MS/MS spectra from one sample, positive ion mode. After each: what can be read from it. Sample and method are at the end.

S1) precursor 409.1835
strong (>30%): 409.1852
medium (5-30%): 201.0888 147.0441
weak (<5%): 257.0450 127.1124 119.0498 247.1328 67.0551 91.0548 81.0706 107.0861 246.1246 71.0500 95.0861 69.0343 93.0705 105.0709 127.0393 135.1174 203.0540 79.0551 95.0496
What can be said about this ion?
Ion formula probably C19H30NaO8+. CE 27.5.
Peak assignments: 409.1852 precursor; 247.1328 C15H19O3+; 203.0540 C6H12NaO6+; 201.0888 C11H14NaO2+; 147.0441 C9H7O2+; 135.1174 C10H15+; 127.1124 C8H15O+; 127.0393 C6H7O3+; 119.0498 C8H7O+; 107.0861 C8H11+; 105.0709 C8H9+; 95.0861 C7H11+; 95.0496 C6H7O+; 93.0705 C7H9+; 91.0548 C7H7+; 81.0706 C6H9+; 79.0551 C6H7+; 71.0500 C4H7O+; 69.0343 C4H5O+; 67.0551 C5H7+

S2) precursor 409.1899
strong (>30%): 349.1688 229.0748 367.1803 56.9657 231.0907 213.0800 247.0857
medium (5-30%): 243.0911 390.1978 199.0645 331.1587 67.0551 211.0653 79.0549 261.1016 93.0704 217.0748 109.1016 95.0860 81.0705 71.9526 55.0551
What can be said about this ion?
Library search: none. Ranked ion formulas (unconfirmed): C18H35O6P2+ 0.11. Mass differences fit C2H2O to 367.1803, C2H4O2 to 349.1688. By mass alone: 109.1016 C8H13+, 95.0860 C7H11+, 93.0704 C7H9+, 81.0705 C6H9+, 79.0549 C6H7+, 67.0551 C5H7+. CE 27.5.

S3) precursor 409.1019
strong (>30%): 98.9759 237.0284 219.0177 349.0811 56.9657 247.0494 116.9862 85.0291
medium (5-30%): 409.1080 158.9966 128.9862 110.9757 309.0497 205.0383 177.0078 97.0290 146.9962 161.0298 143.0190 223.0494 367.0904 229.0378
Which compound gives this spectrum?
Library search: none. No confident formula. Mass differences fit C2H4O2 to 349.0811, C6H10O5 to 247.0494, C6H12O6 to 229.0378. By mass alone: 97.0290 C5H5O2+, 85.0291 C4H5O2+. CE 27.5.

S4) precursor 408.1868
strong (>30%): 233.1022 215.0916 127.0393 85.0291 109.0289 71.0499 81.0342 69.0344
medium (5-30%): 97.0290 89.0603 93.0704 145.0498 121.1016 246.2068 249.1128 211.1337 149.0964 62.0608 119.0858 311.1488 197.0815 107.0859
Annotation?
Likely formula C17H26O10 ([M+NH4]+, ion C17H30NO10+). CE 27.5.
Ranked candidates for C17H26O10 [M+NH4]+: COC(=O)C1C(=O)OC2CC(C)C(COC3OC(CO)C(O)C(O)C3O)C21: 0.04; COC(=O)C1COC(=O)C2C(C)CC(OC3OC(CO)C(O)C(O)C3O)C12: 0.04; CCOC1OC(COC(C)=O)C(OC(C)=O)C(OC(C)=O)C1OC(=O)CC: 0.03; other: 0.89
Peak assignments: 311.1488 C16H23O6+; 249.1128 C14H17O4+; 246.2068 C13H28NO3+; 233.1022 C10H17O6+; 215.0916 C10H15O5+; 211.1337 C12H19O3+; 197.0815 C10H13O4+; 149.0964 C10H13O+; 145.0498 C6H9O4+; 127.0393 C6H7O3+; 121.1016 C9H13+; 119.0858 C9H11+; 109.0289 C6H5O2+; 107.0859 C8H11+; 97.0290 C5H5O2+; 93.0704 C7H9+; 89.0603 C4H9O2+; 85.0291 C4H5O2+; 81.0342 C5H5O+; 71.0499 C4H7O+; 69.0344 C4H5O+

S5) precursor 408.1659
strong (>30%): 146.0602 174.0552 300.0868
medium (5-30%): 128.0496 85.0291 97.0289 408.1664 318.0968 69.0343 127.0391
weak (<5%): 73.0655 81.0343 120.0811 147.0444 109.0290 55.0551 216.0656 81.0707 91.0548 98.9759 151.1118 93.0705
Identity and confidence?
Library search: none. Ranked ion formulas (unconfirmed): C20H26NO8+ 0.70; C21H30NO3S2+ 0.19. Top candidate: [M+NH4]+ of C20H22O8. Assuming C20H26NO8+: assigned ions: 318.0968 C16H16NO6+, 174.0552 C10H8NO2+, 127.0391 C6H7O3+, 97.0289 C5H5O2+, 85.0291 C4H5O2+, 73.0655 C4H9O+, 69.0343 C4H5O+. CE 27.5.

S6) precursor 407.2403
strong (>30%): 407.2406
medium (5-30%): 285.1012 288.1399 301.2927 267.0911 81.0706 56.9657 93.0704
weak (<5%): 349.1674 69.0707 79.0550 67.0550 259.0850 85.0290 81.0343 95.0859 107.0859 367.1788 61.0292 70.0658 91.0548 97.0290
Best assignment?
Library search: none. No confident formula. By mass alone: 107.0859 C8H11+, 97.0290 C5H5O2+, 95.0859 C7H11+, 93.0704 C7H9+, 91.0548 C7H7+, 85.0290 C4H5O2+, 81.0706 C6H9+, 81.0343 C5H5O+, 79.0550 C6H7+, 70.0658 C4H8N+, 69.0707 C5H9+, 67.0550 C5H7+, 61.0292 C2H5O2+. CE 27.5.

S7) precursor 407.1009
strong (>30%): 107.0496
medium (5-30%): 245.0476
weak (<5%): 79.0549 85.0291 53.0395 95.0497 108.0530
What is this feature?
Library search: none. Ranked ion formulas (unconfirmed): C16H23O10S+ 0.55; C19H20ClN2O6+ 0.10. Top candidate: [M+H]+ of C16H22O10S. Assuming C16H23O10S+: peaks explained: 245.0476 C10H13O5S+, 107.0496 C7H7O+. CE 27.5.

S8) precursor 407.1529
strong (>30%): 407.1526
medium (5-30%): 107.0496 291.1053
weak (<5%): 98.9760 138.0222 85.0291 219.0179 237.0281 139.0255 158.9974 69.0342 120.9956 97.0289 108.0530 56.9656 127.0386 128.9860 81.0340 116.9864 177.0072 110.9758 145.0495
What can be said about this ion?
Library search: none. No confident formula. By mass alone: 107.0496 C7H7O+, 97.0289 C5H5O2+, 85.0291 C4H5O2+, 81.0340 C5H5O+, 69.0342 C4H5O+. CE 27.5.

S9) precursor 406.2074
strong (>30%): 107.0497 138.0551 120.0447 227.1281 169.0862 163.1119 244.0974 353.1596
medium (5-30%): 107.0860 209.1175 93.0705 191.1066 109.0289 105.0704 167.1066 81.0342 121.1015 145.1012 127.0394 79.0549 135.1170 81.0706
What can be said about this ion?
Ion formula probably C18H32NO9+. CE 27.5.
Peak assignments: 353.1596 C18H25O7+; 227.1281 C12H19O4+; 209.1175 C12H17O3+; 191.1066 C12H15O2+; 169.0862 C9H13O3+; 167.1066 C10H15O2+; 163.1119 C11H15O+; 145.1012 C11H13+; 135.1170 C10H15+; 127.0394 C6H7O3+; 121.1015 C9H13+; 109.0289 C6H5O2+; 107.0860 C8H11+; 107.0497 C7H7O+; 105.0704 C8H9+; 93.0705 C7H9+; 81.0706 C6H9+; 81.0342 C5H5O+; 79.0549 C6H7+

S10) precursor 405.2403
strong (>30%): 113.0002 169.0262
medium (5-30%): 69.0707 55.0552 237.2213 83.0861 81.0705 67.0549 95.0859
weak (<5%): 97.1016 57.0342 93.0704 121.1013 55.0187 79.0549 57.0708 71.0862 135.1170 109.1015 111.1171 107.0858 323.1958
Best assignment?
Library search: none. Ranked ion formulas (unconfirmed): C20H38O6P+ 0.33. By mass alone: 95.0859 C7H11+, 83.0861 C6H11+, 81.0705 C6H9+, 69.0707 C5H9+, 67.0549 C5H7+. CE 27.5.

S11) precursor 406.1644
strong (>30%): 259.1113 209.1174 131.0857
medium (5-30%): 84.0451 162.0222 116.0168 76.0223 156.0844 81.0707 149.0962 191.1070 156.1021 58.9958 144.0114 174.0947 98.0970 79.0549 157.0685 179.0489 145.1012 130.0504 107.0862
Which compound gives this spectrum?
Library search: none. Ranked ion formulas (unconfirmed): C16H28N3O7S+ 0.54. Top candidate: [M+H]+ of C16H27N3O7S. Assuming C16H28N3O7S+: fragment formulas: 259.1113 C11H19N2O3S+, 209.1174 C12H17O3+, 191.1070 C12H15O2+, 174.0947 C8H16NOS+, 162.0222 C5H8NO3S+, 157.0685 C8H13OS+, 156.1021 C8H14NO2+, 156.0844 C8H14NS+, 149.0962 C10H13O+, 145.1012 C11H13+, 144.0114 C5H6NO2S+, 131.0857 C10H11+, 130.0504 C5H8NO3+, 116.0168 C4H6NOS+, 107.0862 C8H11+, 98.0970 C6H12N+, 84.0451 C4H6NO+, 81.0707 C6H9+, 79.0549 C6H7+, 76.0223 C2H6NS+, 58.9958 C2H3S+. CE 27.5.

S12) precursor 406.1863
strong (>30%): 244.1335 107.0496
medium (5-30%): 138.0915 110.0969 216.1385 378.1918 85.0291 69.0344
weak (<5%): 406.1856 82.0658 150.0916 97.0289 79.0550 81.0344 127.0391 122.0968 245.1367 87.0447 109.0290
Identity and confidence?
Likely formula C21H27NO7 ([M+H]+, ion C21H28NO7+). CE 27.5.
Peak assignments: 406.1856 precursor; 378.1918 C20H28NO6+; 244.1335 C15H18NO2+; 216.1385 C14H18NO+; 150.0916 C9H12NO+; 138.0915 C8H12NO+; 110.0969 C7H12N+; 107.0496 C7H7O+; 85.0291 C4H5O2+; 82.0658 C5H8N+; 69.0344 C4H5O+

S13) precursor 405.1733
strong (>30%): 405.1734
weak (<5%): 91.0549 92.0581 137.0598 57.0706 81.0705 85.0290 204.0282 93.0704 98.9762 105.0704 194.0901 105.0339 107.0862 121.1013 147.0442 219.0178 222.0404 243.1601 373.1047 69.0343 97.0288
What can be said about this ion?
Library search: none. No confident formula. By mass alone: 121.1013 C9H13+, 107.0862 C8H11+, 105.0704 C8H9+, 97.0288 C5H5O2+, 93.0704 C7H9+, 91.0549 C7H7+, 85.0290 C4H5O2+, 81.0705 C6H9+, 69.0343 C4H5O+, 57.0706 C4H9+. CE 27.5.

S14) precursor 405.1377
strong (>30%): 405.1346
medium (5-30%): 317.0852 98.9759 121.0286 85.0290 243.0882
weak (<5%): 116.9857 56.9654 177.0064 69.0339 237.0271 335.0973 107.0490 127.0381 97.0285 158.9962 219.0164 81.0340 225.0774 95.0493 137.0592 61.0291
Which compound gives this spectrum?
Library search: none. No confident formula. By mass alone: 97.0285 C5H5O2+, 95.0493 C6H7O+, 85.0290 C4H5O2+, 81.0340 C5H5O+, 69.0339 C4H5O+, 61.0291 C2H5O2+. CE 27.5.

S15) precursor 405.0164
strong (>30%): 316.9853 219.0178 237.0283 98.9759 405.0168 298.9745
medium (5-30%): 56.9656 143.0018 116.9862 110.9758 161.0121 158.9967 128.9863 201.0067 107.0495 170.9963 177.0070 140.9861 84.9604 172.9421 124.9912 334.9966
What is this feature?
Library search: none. No confident formula. By mass alone: 107.0495 C7H7O+. CE 27.5.

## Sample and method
Source given for the study: Salix chienii
Mass spectrometer: Q Exactive
Study: Reference metabolome of Salix chienii, several tissues, redundant spectra removed
